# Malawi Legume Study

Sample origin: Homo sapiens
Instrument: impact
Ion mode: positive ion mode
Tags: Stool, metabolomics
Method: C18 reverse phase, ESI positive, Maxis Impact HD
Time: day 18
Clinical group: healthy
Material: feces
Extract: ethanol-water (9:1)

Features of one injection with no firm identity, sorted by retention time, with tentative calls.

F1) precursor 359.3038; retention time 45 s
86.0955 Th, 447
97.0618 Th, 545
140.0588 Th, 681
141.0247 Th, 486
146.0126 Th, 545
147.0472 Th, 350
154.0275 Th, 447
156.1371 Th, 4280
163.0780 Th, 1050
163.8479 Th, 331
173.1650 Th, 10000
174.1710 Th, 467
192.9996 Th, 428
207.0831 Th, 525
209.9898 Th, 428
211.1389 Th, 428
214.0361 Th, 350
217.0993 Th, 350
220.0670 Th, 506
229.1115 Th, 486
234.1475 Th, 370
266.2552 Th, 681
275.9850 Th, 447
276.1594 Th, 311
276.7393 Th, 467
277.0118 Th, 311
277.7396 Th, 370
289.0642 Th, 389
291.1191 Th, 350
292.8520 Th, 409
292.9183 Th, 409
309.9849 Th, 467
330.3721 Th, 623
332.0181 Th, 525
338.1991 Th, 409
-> Candidate ion formulas, none certain: C23H39N2O+ (36% of fragment height).

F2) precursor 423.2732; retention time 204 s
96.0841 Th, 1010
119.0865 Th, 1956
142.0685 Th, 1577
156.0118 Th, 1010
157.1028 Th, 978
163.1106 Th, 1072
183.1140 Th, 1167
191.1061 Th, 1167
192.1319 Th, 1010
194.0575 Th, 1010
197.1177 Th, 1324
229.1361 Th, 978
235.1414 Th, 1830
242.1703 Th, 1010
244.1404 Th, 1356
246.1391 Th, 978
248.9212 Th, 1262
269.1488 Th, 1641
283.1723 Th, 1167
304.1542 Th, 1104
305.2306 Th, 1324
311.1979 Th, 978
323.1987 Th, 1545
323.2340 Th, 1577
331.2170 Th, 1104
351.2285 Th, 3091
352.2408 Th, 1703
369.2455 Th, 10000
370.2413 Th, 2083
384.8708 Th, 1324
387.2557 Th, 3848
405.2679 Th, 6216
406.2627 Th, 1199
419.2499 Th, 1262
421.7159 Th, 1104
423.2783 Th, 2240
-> Composition C24H39O6+; not identified further.

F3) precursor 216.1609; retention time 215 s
81.0695 Th, 675 C6H9+
85.0645 Th, 1672 C5H9O+
86.0667 Th, 740
86.0970 Th, 5498 C5H12N+
116.8933 Th, 1415
132.1018 Th, 10000 C6H14NO2+ (loss of C5H8O)
132.9034 Th, 579
133.0949 Th, 1061
167.0355 Th, 515
169.0356 Th, 675
170.1543 Th, 1125 C10H20NO+ (loss of CH2O2)
171.8834 Th, 579
191.0111 Th, 933
194.9410 Th, 933
195.1169 Th, 740
197.0519 Th, 675
198.1530 Th, 1897
200.0446 Th, 836
200.0631 Th, 933
205.0507 Th, 611
205.1053 Th, 1125
-> Ion C11H22NO3+, likely [M+H]+ of C11H21NO3; structure open. This scan alone may not settle the call. Estimated probability 0.76.

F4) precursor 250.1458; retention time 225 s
85.0632 Th, 594
107.0845 Th, 491 C8H11+
111.0446 Th, 775 C6H7O2+
120.0391 Th, 672
120.0812 Th, 10000 C8H10N+
121.0837 Th, 1344
122.1538 Th, 491
149.0003 Th, 594
153.0228 Th, 698
161.0983 Th, 827
161.9927 Th, 543
166.0414 Th, 491
166.0859 Th, 9873 C9H12NO2+ (loss of C5H8O)
167.0874 Th, 775
177.0163 Th, 594
186.0053 Th, 491
192.0228 Th, 439
197.0116 Th, 517
199.0448 Th, 465
201.0246 Th, 414
204.1408 Th, 698
205.1496 Th, 646
207.1193 Th, 646
211.0729 Th, 672
226.9221 Th, 594
233.0245 Th, 698
242.0327 Th, 439
243.0549 Th, 491
250.1436 Th, 465 C14H20NO3+ precursor
-> Tentative composition C14H20NO3+. This scan alone may not settle the call. Estimated probability 0.77.

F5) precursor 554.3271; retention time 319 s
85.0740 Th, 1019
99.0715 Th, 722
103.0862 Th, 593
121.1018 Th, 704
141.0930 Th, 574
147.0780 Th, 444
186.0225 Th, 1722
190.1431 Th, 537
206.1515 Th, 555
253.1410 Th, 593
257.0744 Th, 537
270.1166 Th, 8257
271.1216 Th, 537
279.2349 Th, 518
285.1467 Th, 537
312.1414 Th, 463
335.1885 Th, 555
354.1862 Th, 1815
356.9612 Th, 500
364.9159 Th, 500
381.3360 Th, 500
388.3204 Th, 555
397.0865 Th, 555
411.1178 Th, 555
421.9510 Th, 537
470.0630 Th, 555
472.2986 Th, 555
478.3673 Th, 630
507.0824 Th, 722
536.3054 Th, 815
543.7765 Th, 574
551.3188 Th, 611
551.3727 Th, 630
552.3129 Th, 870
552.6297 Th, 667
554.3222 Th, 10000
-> Low-mass fragments fit 121.1018 C9H13+, 103.0862 C4H11N2O+.

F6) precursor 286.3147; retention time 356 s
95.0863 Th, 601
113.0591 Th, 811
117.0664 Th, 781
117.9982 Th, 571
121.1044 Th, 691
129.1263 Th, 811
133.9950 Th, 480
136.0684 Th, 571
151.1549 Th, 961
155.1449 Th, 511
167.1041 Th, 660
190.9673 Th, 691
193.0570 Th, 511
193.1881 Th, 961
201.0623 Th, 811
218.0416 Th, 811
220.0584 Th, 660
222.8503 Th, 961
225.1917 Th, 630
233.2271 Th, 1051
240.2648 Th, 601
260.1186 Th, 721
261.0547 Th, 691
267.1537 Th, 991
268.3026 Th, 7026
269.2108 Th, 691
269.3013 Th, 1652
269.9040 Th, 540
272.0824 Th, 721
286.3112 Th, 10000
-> Neutral losses: H2O to 268.3026.

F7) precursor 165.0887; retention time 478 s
83.0625 Th, 687
120.0826 Th, 525
123.0808 Th, 566 C8H11O+ (loss of H3NaO)
124.0877 Th, 10000
125.0846 Th, 606
136.0882 Th, 424
137.1098 Th, 667
147.1196 Th, 465
149.0799 Th, 485
163.0933 Th, 465
-> Tentative composition C8H14NaO2+. Estimated probability 0.62.
Candidates for C8H14O2 [M+Na]+, with the chance of each: gamma-Octanolactone, CCCCC1CCC(=O)O1: 0.15 | other: 0.85

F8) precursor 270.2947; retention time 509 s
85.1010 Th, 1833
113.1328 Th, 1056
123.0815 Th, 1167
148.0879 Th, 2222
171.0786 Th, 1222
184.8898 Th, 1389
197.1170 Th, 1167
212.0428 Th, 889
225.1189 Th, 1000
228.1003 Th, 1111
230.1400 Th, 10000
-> Unknown.
